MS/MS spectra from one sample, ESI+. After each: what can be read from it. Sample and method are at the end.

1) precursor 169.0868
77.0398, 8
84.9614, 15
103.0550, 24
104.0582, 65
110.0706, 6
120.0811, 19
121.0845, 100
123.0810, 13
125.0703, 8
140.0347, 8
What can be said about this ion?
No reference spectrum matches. Formula: undetermined. Losses from the precursor: CH2O2 to 123.0810, CH4S to 121.0845. Small ions: 120.0811 C8H10N+, 103.0550 C8H7+. Retention time: 0.6 min.

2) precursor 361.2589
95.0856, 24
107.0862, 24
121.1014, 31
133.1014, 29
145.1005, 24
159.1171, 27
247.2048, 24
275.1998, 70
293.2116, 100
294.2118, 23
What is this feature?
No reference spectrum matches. Formula candidates: C19H37O6+, score 0.65; C20H33N4O2+, score 0.10. The first would be C19H36O6 as [M+H]+. Assuming C19H37O6+: main product ions: 293.2116 C18H29O3+, 275.1998 C18H27O2+, 247.2048 C17H27O+, 159.1171 C12H15+, 145.1005 C11H13+, 133.1014 C10H13+, 121.1014 C9H13+, 107.0862 C8H11+, 95.0856 C7H11+. Retention time: 5.3 min.

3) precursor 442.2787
121.1015, 26 (C9H13+)
123.0408, 20
151.0758, 22 (C9H11O2+)
154.0478, 25
302.2504, 25 (C20H32NO+ loss of C3H8O6)
320.2581, 46 (C20H34NO2+ loss of C3H6O5)
328.2267, 65 (C21H30NO2+ loss of C2H10O5)
346.2381, 100 (C21H32NO3+ loss of C2H8O4)
364.2477, 33 (C21H34NO4+ loss of C2H6O3)
439.2743, 24
Identity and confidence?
Best ion formula, uncertain: C23H40NO7+. Confidence 0.54. Retention time: 6.4 min.

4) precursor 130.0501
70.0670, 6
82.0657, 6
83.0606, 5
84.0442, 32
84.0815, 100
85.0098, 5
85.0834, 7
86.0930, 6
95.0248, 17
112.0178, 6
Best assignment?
Ion formula C5H8NO3+; adduct and structure open. Some main peaks are unassigned, so the spectrum may be mixed. Retention time: 0.3 min.

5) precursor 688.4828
103.0749, 14 (C5H11O2+)
117.0912, 10 (C6H13O2+)
123.0408, 6
131.0705, 100 (C6H11O3+)
132.0738, 6
137.0567, 5
175.1332, 6 (C9H19O3+)
189.1124, 16 (C9H17O4+)
197.0787, 6
621.4182, 23 (C32H61O11+ loss of CH9NO2)
Best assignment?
C33H70NO13+; most likely C33H66O13 as [M+NH4]+. No structure assigned. This scan alone may not settle the call. Confidence 0.80. Retention time: 6.0 min.
Possible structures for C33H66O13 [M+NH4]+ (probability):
CC(O)COC(C)COC(C)COC(C)COC(C)COC(C)COC(C)COC(C)COC(C)COC(C)COC(C)C(=O)O (in silico): 10%
CC(O)COC(C)COC(C)COC(C)COC(C)COC(C)COC(C)COC(C)COC(C)COC(C)COCCC(=O)O: 5%
something else: 85%

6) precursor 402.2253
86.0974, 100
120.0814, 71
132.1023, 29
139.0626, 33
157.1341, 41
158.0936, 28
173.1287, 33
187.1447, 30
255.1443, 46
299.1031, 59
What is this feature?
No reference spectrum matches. Formula: undetermined. Small ions: 120.0814 C8H10N+, 86.0974 C5H12N+. Retention time: 3.3 min.

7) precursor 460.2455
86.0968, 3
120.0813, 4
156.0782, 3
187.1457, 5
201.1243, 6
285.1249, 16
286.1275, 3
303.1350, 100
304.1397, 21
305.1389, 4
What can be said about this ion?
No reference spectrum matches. Formula candidates: C24H34N3O6+, score 0.21. Retention time: 3.8 min.

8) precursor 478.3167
104.1085, 2 (C5H14NO+)
110.0725, 3
156.0771, 2
184.0733, 5
352.1890, 2
370.1956, 1
442.2946, 2 (C27H40NO4+ loss of 2 H2O)
460.3073, 16 (C27H42NO5+ loss of H2O)
461.3091, 7
478.3170, 100
What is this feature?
Best ion formula, uncertain: C27H44NO6+. Confidence 0.54. Retention time: 4.6 min.
Possible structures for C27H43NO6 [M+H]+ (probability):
Pingbeimine C, CC1CCC2N(C1)CC1C(C(O)CC3(O)C1CC1C3C(O)C(=O)C3CC(O)CCC31C)C2(C)O: 16%
something else: 84%

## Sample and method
Sample origin: Mus musculus
Mass spectrometer: maXis
Study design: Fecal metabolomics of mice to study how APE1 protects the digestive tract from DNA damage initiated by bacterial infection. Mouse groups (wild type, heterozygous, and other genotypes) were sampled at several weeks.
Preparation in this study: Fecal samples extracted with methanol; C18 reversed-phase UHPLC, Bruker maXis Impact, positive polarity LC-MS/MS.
Extract: methanol
Material: feces
Method: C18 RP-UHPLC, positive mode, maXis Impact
Data set: SEED Mouse Fecal
